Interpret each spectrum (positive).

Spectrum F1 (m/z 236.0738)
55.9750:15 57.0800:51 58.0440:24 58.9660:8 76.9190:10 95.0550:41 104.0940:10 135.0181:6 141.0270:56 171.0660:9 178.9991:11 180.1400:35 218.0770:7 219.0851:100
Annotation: Precursor loses C2H8NO4P to 95.0550. RT = 20.0 min

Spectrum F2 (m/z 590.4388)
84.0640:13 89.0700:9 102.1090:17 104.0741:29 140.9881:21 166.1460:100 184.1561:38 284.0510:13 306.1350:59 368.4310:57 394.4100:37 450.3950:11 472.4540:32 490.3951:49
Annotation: Ion formula probably C33H61NNaO6+. Another ion of the same compound would help confirm this. RT = 20.0 min

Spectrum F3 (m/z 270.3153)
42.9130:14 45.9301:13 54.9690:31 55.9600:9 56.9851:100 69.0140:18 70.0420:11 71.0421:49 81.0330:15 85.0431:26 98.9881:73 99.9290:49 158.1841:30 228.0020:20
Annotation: Ion formula probably C18H40N+. Some main peaks are unassigned, so the spectrum may be mixed. RT = 20.0 min

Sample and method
Sample origin: Homo sapiens
Acquired on: Orbitrap Eclipse
Study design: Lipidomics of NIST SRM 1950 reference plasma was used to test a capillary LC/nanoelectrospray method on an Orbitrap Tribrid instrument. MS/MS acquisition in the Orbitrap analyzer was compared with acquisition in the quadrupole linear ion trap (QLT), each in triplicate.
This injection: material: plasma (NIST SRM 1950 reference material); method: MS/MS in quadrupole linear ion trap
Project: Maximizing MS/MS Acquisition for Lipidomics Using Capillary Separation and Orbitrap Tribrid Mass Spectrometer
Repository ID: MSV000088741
